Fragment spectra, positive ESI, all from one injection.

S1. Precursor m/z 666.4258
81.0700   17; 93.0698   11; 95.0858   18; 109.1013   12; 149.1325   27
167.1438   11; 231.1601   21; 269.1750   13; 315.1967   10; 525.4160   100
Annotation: Small ions: 167.1438 C11H19O+, 149.1325 C11H17+, 109.1013 C8H13+, 95.0858 C7H11+, 93.0698 C7H9+, 81.0700 C6H9+. Elutes at 332 s.

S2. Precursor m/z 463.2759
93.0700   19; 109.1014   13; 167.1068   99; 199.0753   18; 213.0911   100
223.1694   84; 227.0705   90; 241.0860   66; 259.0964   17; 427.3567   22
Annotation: Small ions: 109.1014 C8H13+, 93.0700 C7H9+. Elutes at 337 s.

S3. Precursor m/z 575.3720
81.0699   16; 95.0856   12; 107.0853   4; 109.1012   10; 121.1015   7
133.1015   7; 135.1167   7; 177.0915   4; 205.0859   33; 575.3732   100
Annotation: Small ions: 135.1167 C10H15+, 133.1015 C10H13+, 121.1015 C9H13+, 109.1012 C8H13+, 107.0853 C8H11+, 95.0856 C7H11+, 81.0699 C6H9+. Ranked ion formulas (unconfirmed): C37H51O5+ (96% of fragment height). Elutes at 339 s.

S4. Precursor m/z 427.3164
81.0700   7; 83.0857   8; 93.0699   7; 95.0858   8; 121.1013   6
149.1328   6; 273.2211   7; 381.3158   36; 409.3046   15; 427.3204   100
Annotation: Precursor loses H2O to 409.3046. Small ions: 149.1328 C11H17+, 121.1013 C9H13+, 95.0858 C7H11+, 93.0699 C7H9+, 83.0857 C6H11+, 81.0700 C6H9+. Elutes at 339 s.

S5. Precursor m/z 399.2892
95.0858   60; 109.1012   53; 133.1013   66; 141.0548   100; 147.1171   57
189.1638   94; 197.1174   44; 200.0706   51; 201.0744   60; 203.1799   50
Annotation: Ion formula probably C26H39O3+. Elutes at 341 s.
Annotated peaks: m/z 203.1799 C15H23+ (loss of C11H16O3); m/z 197.1174 C11H17O3+; m/z 189.1638 C14H21+; m/z 147.1171 C11H15+; m/z 141.0548 C7H9O3+; m/z 133.1013 C10H13+; m/z 109.1012 C8H13+; m/z 95.0858 C7H11+

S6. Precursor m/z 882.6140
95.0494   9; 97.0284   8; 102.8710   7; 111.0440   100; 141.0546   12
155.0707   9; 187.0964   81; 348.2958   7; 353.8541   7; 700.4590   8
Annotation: Small ions: 155.0707 C8H11O3+, 141.0546 C7H9O3+, 111.0440 C6H7O2+, 97.0284 C5H5O2+, 95.0494 C6H7O+. Elutes at 343 s.

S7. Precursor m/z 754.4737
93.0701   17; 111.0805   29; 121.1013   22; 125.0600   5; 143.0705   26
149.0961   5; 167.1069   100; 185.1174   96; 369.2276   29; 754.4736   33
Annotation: Likely Nonactin, CC1CC2CCC(O2)C(C)C(=O)OC(C)CC2CCC(O2)C(C)C(=O)OC(C)CC2CCC(O2)C(C)C(=O)OC(C)CC2CCC(O2)C(C)C(=O)O1 (C40H64O12, [M+NH4]+). Likely class: Macrolides and analogues. Elutes at 349 s.
Candidates for C40H64O12 [M+NH4]+, with the chance of each: Nonactin, CC1CC2CCC(O2)C(C)C(=O)OC(C)CC2CCC(O2)C(C)C(=O)OC(C)CC2CCC(O2)C(C)C(=O)OC(C)CC2CCC(O2)C(C)C(=O)O1: 77%; something else: 23%
Annotated peaks: m/z 754.4736 C40H68NO12+ precursor; m/z 369.2276 C20H33O6+; m/z 185.1174 C10H17O3+; m/z 167.1069 C10H15O2+; m/z 149.0961 C10H13O+; m/z 143.0705 C7H11O3+; m/z 125.0600 C7H9O2+; m/z 121.1013 C9H13+; m/z 111.0805 C7H11O+; m/z 93.0701 C7H9+

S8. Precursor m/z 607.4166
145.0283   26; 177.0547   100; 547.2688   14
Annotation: Ranked ion formulas (unconfirmed): C42H55O3+ (61% of fragment height). Elutes at 353 s.

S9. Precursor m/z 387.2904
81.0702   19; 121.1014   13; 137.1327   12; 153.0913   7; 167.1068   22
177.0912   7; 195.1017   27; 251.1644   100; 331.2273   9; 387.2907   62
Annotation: Likely formula C25H38O3 ([M+H]+, ion C25H39O3+). Elutes at 354 s.
Candidates for C25H38O3 [M+H]+, with the chance of each: CC(C)CC(CC1=CCC2CC1C2(C)C)C1C(=O)C(C)(C)C(=O)C(C)(C)C1=O: 11%; CC(C)CC1CC2(CC3CC(C2)C3(C)C)OC2=C1C(=O)C(C)(C)C(=O)C2(C)C: 7%; C=CC1(CCC=C(C)C)CC(CC(C)C)C2=C(O1)C(C)(C)C(=O)C(C)(C)C2=O: 6%; CC(C)=CCCC1=CCC2(C(=O)C(C)(C)C(=O)C(C)(C)C2=O)C(CC(C)C)C1: 4%; CC(C)CC1C2=C(OC3(C)C=CC(C(C)C)CC13)C(C)(C)C(=O)C(C)(C)C2=O: 3%; something else: 69%
Annotated peaks: m/z 387.2907 C25H39O3+ precursor; m/z 331.2273 C21H31O3+ (loss of C4H8); m/z 251.1644 C15H23O3+ (loss of C10H16); m/z 195.1017 C11H15O3+ (loss of C14H24); m/z 177.0912 C11H13O2+; m/z 167.1068 C10H15O2+; m/z 153.0913 C9H13O2+; m/z 137.1327 C10H17+; m/z 121.1014 C9H13+; m/z 81.0702 C6H9+

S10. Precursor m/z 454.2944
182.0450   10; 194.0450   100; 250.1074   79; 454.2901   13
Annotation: Ranked ion formulas (unconfirmed): C28H40NO4+ (95% of fragment height). Elutes at 358 s.

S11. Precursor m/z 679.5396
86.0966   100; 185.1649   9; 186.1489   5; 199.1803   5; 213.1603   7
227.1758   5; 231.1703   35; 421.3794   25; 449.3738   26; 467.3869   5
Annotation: Ion formula probably C38H71N4O6+. Elutes at 359 s.
Annotated peaks: m/z 449.3738 C27H49N2O3+; m/z 421.3794 C26H49N2O2+; m/z 231.1703 C11H23N2O3+; m/z 227.1758 C12H23N2O2+; m/z 213.1603 C11H21N2O2+; m/z 199.1803 C11H23N2O+; m/z 186.1489 C10H20NO2+; m/z 185.1649 C10H21N2O+; m/z 86.0966 C5H12N+

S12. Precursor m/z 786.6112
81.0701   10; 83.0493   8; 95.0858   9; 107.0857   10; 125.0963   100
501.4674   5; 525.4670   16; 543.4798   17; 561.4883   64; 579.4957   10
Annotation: Small ions: 125.0963 C8H13O+, 107.0857 C8H11+, 95.0858 C7H11+, 83.0493 C5H7O+, 81.0701 C6H9+. Elutes at 396 s.

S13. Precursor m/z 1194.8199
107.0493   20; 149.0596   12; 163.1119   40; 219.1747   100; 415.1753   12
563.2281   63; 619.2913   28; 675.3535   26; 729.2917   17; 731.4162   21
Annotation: Likely Antioxidant 1010, CC(C)(C)c1cc(CCC(=O)OCC(COC(=O)CCc2cc(C(C)(C)C)c(O)c(C(C)(C)C)c2)(COC(=O)CCc2cc(C(C)(C)C)c(O)c(C(C)(C)C)c2)COC(=O)CCc2cc(C(C)(C)C)c(O)c(C(C)(C)C)c2)cc(C(C)(C)C)c1O (C73H108O12, [M+NH4]+). Elutes at 398 s.
Candidates for C73H108O12 [M+NH4]+, with the chance of each: Antioxidant 1010, CC(C)(C)c1cc(CCC(=O)OCC(COC(=O)CCc2cc(C(C)(C)C)c(O)c(C(C)(C)C)c2)(COC(=O)CCc2cc(C(C)(C)C)c(O)c(C(C)(C)C)c2)COC(=O)CCc2cc(C(C)(C)C)c(O)c(C(C)(C)C)c2)cc(C(C)(C)C)c1O: 85%; something else: 15%
Annotated peaks: m/z 731.4162 C44H59O9+; m/z 729.2917 C41H45O12+; m/z 675.3535 C40H51O9+; m/z 415.1753 C23H27O7+; m/z 219.1747 C15H23O+ (piece *Cc1cc(C(C)(C)C)c(O)c(C(C)(C)C)c1); m/z 163.1119 C11H15O+; m/z 149.0596 C9H9O2+; m/z 107.0493 C7H7O+ hydroxybenzyl

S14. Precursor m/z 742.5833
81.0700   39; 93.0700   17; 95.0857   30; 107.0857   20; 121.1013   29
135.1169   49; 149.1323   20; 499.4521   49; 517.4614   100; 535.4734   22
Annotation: Ranked ion formulas (unconfirmed): C42H80NO9+ (92% of fragment height). Top candidate: [M+H]+ of C42H79NO9. Under C42H80NO9+: main product ions: 535.4734 C34H63O4+, 517.4614 C34H61O3+, 149.1323 C11H17+, 135.1169 C10H15+, 121.1013 C9H13+, 107.0857 C8H11+, 95.0857 C7H11+, 93.0700 C7H9+, 81.0700 C6H9+. Elutes at 421 s.

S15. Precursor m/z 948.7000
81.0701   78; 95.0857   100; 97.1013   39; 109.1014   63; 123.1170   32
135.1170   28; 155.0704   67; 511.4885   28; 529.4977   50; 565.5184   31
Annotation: Small ions: 155.0704 C8H11O3+, 135.1170 C10H15+, 123.1170 C9H15+, 109.1014 C8H13+, 97.1013 C7H13+, 95.0857 C7H11+, 81.0701 C6H9+. Elutes at 436 s.

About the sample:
Organism or sample type: Cucumis melo
MS platform: Q Exactive
This injection: treatment: Bacillus FZB42; material: root
Data set: bacterized plants
